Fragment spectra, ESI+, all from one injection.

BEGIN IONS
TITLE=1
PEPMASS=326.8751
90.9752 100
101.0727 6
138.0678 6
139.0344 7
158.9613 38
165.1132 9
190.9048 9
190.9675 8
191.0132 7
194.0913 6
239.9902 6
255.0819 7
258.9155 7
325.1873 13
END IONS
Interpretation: Reads as salt cluster ion (C2H4O4Cl2F3Na3K+). A better scan would help confirm this. RT 9.6 min.

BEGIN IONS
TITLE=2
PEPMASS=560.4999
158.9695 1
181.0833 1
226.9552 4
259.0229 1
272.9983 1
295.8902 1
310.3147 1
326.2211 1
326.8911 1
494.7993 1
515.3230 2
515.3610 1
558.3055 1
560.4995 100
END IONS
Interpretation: Ion formula probably C36H66NO3+. A better scan would help confirm this. RT 9.8 min.

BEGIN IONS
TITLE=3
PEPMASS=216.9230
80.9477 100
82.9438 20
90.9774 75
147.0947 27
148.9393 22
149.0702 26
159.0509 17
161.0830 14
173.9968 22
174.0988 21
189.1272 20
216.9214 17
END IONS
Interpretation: Ion formula probably C5H4Cl3O3+. A better scan would help confirm this. RT 9.7 min.

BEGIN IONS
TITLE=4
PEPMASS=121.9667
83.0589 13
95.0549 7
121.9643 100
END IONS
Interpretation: Reads as inorganic or metal-containing ion. A better scan would help confirm this. RT 9.8 min.

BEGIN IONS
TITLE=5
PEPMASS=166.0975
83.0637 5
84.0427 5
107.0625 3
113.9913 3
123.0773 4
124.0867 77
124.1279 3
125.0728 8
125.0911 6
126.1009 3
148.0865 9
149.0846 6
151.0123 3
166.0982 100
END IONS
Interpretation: Ion C8H12N3O+, likely [M+H]+ of C8H11N3O; structure open. Likely class: Organonitrogen compounds. A better scan would help confirm this. RT 9.8 min.
Peaks: 124.0867 C6H10N3+ | 148.0865 C8H10N3+ | 166.0982 precursor

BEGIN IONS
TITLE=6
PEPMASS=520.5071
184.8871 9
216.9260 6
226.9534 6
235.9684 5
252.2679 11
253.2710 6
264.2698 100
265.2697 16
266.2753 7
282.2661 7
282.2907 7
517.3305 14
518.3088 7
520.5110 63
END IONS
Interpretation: Ion formula probably C34H66NO2+. Likely class: Sphingolipids. RT 9.8 min.
Peaks: 252.2679 C17H34N+ | 264.2698 C18H34N+ | 520.5110 precursor

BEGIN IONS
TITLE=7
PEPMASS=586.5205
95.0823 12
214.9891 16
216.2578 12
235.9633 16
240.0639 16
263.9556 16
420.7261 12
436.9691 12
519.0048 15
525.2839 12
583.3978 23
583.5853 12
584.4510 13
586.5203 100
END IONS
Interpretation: The ion is C36H69NNaO3+. This ion alone may not settle the call. Some main peaks are unassigned, so the spectrum may be mixed. RT 9.8 min.

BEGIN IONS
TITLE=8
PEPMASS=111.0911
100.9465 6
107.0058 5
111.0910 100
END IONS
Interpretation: Ion formula probably C6H11N2+. A better scan would help confirm this. RT 9.8 min.

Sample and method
Organism or sample type: Homo sapiens
MS platform: impact
Material: feces
Extract: ethanol-water (9:1)
Method: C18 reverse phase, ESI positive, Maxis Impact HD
Time: day 6
Clinical group: healthy
Title: Malawi Legume Study
Keywords: Stool, metabolomics
Accession: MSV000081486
